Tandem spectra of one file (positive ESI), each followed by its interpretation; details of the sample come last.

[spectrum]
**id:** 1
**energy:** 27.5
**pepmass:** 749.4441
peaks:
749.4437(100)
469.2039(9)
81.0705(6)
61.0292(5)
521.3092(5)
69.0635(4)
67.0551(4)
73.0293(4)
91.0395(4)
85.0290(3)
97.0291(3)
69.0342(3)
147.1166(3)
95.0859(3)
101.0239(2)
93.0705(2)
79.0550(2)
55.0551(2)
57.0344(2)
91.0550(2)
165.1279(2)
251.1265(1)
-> Ion C39H66NaO12+, likely [M+Na]+ of C39H66O12; structure open.

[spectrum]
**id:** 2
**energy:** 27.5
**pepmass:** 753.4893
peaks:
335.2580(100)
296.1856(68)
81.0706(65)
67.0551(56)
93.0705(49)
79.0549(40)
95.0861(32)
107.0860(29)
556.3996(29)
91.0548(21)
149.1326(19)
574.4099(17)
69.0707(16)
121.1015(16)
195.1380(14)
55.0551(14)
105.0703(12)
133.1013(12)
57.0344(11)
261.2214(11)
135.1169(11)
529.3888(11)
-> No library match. Tentative formulas, best first: C40H69N2O11+ (score 0.19, explains 76%). Fragments with one fitting formula: 107.0860 C8H11+, 95.0861 C7H11+, 93.0705 C7H9+, 91.0548 C7H7+, 81.0706 C6H9+. Commonly read as 91.0548 (benzyl or tropylium), though other structures fit.

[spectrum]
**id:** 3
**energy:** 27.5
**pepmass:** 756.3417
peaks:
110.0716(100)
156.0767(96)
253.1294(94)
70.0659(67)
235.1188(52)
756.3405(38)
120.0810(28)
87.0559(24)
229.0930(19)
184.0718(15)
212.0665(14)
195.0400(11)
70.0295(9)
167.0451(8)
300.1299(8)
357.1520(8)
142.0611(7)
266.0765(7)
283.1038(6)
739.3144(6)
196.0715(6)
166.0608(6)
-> Fragments: 156.0767 C6H10N3O2+, 120.0810 C8H10N+, 110.0716 C5H8N3+, 70.0659 C4H8N+. Ion formula probably C33H46N11O10+.

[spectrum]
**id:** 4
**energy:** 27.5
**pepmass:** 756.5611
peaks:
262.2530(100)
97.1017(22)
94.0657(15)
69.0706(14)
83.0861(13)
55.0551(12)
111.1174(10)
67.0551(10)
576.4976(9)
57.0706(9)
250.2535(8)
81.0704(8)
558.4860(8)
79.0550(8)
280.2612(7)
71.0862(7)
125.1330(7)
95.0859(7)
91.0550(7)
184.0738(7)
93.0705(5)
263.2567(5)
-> Ion formula probably C42H78NO10+.
Candidates for C42H77NO10 [M+H]+, with the chance of each: CCCCCCCCCC=CCCC=CC(O)C(COC1OC(CO)C(O)C(O)C1O)NC(=O)C(CCCCCCCCCCCCCC)OC(C)=O, p=18% | not listed, p=82%

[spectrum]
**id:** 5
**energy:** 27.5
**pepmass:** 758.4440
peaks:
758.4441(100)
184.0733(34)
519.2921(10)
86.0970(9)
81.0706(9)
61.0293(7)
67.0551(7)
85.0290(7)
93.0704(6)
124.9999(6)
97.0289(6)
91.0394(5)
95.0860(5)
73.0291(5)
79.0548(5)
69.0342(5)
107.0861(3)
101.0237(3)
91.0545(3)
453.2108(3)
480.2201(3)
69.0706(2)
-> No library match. No formula scored well. Fragments with one fitting formula: 97.0289 C5H5O2+, 93.0704 C7H9+, 86.0970 C5H12N+, 85.0290 C4H5O2+, 81.0706 C6H9+.

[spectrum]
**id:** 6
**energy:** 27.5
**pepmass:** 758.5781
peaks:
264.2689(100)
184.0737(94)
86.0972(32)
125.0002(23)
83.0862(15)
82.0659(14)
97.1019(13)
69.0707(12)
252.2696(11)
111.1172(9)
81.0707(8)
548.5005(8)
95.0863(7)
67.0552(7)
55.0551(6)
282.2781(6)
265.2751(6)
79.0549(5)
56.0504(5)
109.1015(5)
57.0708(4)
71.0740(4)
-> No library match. No formula scored well. Fragments with one fitting formula: 111.1172 C8H15+, 97.1019 C7H13+, 95.0863 C7H11+, 83.0862 C6H11+.

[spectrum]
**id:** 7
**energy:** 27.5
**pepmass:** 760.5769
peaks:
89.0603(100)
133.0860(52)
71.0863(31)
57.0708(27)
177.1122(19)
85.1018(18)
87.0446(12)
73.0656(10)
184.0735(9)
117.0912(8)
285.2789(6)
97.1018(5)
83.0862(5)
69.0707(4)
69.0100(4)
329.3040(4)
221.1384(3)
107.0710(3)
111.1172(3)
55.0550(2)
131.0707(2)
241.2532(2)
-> [M+NH4]+ of C38H78O13; a weak lead is CCCCCCCCCCCCCCOCCOCCOCCOCCOCCOCCOCCOCCOCCOCCOCCOCCO or something close to it. Likely class: Organooxygen compounds.
Candidates for C38H78O13 [M+NH4]+, with the chance of each: CCCCCCCCCCCCCCOCCOCCOCCOCCOCCOCCOCCOCCOCCOCCOCCOCCO, p=52% | not listed, p=48%

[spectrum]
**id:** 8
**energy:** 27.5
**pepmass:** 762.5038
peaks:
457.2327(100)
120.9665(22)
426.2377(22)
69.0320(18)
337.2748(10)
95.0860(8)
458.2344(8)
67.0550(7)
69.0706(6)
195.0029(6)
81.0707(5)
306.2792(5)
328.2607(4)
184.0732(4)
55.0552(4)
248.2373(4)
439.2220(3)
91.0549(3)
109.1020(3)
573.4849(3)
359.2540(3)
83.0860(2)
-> Fragments: 457.2327 C21H39NaO7P+, 426.2377 C20H38NNaO5P+, 337.2748 C21H37O3+, 95.0860 C7H11+, 69.0320 C2H6NaO+, 67.0550 C5H7+. [M+Na]+ of C41H74NO8P; a weak lead is LNAPE 18:2/N-18:2, CCCCCC=CCC=CCCCCCCCC(=O)NCCOP(=O)(O)OCC(O)COC(=O)CCCCCCCC=CCC=CCCCCC or something close to it.
Candidates for C41H74NO8P [M+Na]+, with the chance of each: LNAPE 18:2/N-18:2, CCCCCC=CCC=CCCCCCCCC(=O)NCCOP(=O)(O)OCC(O)COC(=O)CCCCCCCC=CCC=CCCCCC, p=68% | not listed, p=32%

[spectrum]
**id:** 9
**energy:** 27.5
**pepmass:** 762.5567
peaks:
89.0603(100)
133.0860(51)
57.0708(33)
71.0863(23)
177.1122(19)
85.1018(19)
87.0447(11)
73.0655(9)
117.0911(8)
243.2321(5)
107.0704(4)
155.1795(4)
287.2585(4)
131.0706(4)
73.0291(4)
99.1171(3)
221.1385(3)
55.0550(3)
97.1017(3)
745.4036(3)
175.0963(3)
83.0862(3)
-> Peaks explained: 177.1122 C8H17O4+, 133.0860 C6H13O3+, 89.0603 C4H9O2+, 85.1018 C6H13+, 71.0863 C5H11+, 57.0708 C4H9+. Ion C37H80NO14+, likely [M+NH4]+ of C37H76O14; structure open. Likely class: Organooxygen compounds.
Candidates for C37H76O14 [M+NH4]+, with the chance of each: CCCCCCCCCCCOCCOCCOCCOCCOCCOCCOCCOCCOCCOCCOCCOCCOCCO, p=46% | not listed, p=54%

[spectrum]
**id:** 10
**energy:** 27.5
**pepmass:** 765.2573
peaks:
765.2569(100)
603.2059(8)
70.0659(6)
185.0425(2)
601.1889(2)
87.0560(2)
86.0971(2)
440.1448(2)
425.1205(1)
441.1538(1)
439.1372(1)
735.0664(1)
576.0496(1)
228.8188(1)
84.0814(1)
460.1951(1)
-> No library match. No formula scored well. Losses from the precursor: C6H10O5 to 603.2059, C12H20O10 to 441.1538. Fragments with one fitting formula: 86.0971 C5H12N+, 84.0814 C5H10N+. Commonly read as 86.0971 (leucine or isoleucine immonium), though other structures fit.

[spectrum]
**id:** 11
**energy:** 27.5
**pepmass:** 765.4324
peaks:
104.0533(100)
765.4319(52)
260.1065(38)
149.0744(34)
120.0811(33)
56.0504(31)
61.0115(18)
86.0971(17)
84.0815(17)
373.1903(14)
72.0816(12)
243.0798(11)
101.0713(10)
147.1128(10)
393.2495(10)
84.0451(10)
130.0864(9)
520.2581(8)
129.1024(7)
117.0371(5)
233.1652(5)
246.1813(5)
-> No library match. No formula scored well. Fragments with one fitting formula: 147.1128 C6H15N2O2+, 120.0811 C8H10N+, 101.0713 C4H9N2O+, 86.0971 C5H12N+, 84.0815 C5H10N+. Commonly read as 120.0811 (phenylalanine immonium), 86.0971 (leucine or isoleucine immonium), 84.0815 (lysine or pipecolate immonium), though other structures fit.

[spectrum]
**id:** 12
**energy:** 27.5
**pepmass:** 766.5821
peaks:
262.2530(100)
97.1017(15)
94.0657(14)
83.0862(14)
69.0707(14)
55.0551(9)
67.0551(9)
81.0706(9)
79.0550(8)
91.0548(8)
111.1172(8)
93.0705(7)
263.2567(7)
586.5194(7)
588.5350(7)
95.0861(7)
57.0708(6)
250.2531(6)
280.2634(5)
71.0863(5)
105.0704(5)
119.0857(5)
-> Likely the lipid HexCer 38:4;O3 (C44H79NO9, [M+H]+).

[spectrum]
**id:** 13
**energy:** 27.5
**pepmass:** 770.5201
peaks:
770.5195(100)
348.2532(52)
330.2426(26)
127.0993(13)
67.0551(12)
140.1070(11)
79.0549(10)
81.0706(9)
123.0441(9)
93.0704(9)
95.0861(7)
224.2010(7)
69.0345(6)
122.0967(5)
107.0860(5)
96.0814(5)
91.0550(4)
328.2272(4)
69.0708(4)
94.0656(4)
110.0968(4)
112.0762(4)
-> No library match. No formula scored well. Fragments with one fitting formula: 140.1070 C8H14NO+, 123.0441 C7H7O2+, 122.0967 C8H12N+, 95.0861 C7H11+, 93.0704 C7H9+.

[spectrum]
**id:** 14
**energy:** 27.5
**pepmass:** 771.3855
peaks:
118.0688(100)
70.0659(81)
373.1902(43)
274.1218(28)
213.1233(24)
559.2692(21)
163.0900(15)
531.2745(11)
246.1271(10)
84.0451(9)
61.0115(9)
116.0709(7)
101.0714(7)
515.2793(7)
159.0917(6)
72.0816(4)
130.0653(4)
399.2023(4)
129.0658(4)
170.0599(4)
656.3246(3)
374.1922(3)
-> Main product ions: 213.1233 C10H17N2O3+, 163.0900 C6H15N2OS+, 118.0688 C5H12NS+, 70.0659 C4H8N+. Ion C37H55N8O8S+, likely [M+H]+ of C37H54N8O8S; structure open.
Candidates for C37H54N8O8S [M+H]+, with the chance of each: CNC(CCSC)C(=O)NC(CCC(N)=O)C(=O)NC(C(=O)NC(Cc1c[nH]c2ccccc12)C(=O)N1CCCC1C(=O)N1CCCC1C(=O)O)C(C)C (in silico), p=11% | not listed, p=89%

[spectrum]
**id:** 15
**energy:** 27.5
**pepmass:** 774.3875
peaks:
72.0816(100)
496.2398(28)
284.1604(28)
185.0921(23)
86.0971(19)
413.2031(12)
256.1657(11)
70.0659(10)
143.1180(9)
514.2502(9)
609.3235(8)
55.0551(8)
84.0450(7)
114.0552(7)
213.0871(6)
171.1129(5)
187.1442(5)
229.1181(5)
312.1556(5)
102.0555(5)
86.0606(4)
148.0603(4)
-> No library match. No formula scored well. Fragments with one fitting formula: 171.1129 C8H15N2O2+, 143.1180 C7H15N2O+, 114.0552 C5H8NO2+, 86.0971 C5H12N+, 84.0450 C4H6NO+. Commonly read as 86.0971 (leucine or isoleucine immonium), though other structures fit.

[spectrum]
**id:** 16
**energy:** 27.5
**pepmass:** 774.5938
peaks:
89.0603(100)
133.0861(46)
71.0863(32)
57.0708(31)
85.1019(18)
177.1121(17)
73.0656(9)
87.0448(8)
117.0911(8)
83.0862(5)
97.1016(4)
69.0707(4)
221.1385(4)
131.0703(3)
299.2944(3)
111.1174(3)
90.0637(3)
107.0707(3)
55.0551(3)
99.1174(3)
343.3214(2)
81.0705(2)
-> Main product ions: 133.0861 C6H13O3+, 89.0603 C4H9O2+, 71.0863 C5H11+, 57.0708 C4H9+. Ion C39H84NO13+, likely [M+NH4]+ of C39H80O13; structure open.
Candidates for C39H80O13 [M+NH4]+, with the chance of each: CCCCCCCCCCCCCCCOCCOCCOCCOCCOCCOCCOCCOCCOCCOCCOCCOCCO, p=8% | CCCCCCCCCCCCCOCC(C)OCC(C)OCCOCCOCCOCCOCCOCCOCCOCCOCCOCCO (in silico), p=3% | CCCCCCCCCCCCOCC(C)OCC(C)OCC(C)OCCOCCOCCOCCOCCOCCOCCOCCOCCO (in silico), p=3% | not listed, p=86%

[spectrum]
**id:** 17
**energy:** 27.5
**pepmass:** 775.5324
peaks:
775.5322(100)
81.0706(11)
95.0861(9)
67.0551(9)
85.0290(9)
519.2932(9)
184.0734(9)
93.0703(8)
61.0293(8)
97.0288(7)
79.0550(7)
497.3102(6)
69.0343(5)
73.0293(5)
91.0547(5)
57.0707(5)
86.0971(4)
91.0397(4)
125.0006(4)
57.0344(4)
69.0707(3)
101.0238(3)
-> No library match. No formula scored well. Fragments with one fitting formula: 97.0288 C5H5O2+, 95.0861 C7H11+, 93.0703 C7H9+, 85.0290 C4H5O2+, 81.0706 C6H9+.

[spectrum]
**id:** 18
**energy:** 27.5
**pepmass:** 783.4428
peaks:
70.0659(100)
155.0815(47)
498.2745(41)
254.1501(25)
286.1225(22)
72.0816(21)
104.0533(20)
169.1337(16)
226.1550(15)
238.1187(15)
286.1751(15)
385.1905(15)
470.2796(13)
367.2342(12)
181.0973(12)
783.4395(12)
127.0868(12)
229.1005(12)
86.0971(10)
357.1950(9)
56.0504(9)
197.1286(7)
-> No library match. No formula scored well. Fragments with one fitting formula: 169.1337 C9H17N2O+, 155.0815 C7H11N2O2+, 127.0868 C6H11N2O+, 86.0971 C5H12N+.

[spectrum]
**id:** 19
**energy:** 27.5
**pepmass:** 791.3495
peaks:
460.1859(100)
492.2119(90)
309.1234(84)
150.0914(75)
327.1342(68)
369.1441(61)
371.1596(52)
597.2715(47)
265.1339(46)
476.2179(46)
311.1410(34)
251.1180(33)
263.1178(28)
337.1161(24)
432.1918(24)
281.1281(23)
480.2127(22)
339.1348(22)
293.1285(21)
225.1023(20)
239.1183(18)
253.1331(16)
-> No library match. No formula scored well. Fragments with one fitting formula: 150.0914 C9H12NO+.

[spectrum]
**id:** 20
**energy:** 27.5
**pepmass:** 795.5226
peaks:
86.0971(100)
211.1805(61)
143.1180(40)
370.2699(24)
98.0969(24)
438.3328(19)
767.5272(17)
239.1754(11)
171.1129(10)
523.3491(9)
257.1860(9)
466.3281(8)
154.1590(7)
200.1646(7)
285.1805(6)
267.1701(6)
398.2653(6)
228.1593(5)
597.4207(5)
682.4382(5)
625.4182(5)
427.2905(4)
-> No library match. No formula scored well. Fragments with one fitting formula: 171.1129 C8H15N2O2+, 154.1590 C10H20N+, 143.1180 C7H15N2O+, 98.0969 C6H12N+, 86.0971 C5H12N+. Commonly read as 86.0971 (leucine or isoleucine immonium), though other structures fit.

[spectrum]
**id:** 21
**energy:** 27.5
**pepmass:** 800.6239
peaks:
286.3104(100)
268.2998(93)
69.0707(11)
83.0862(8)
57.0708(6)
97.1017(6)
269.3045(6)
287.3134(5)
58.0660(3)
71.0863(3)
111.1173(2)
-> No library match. No formula scored well. Fragments with one fitting formula: 97.1017 C7H13+, 83.0862 C6H11+.

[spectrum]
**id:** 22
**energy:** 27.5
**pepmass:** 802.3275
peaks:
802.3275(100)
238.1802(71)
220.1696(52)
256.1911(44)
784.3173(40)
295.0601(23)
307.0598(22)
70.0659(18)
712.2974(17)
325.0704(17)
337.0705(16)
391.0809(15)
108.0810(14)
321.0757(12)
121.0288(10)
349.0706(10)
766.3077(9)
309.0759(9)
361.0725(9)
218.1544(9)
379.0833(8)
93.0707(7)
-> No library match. No formula scored well. Losses from the precursor: H2O to 784.3173, 2 H2O to 766.3077. Fragments with one fitting formula: 108.0810 C7H10N+.
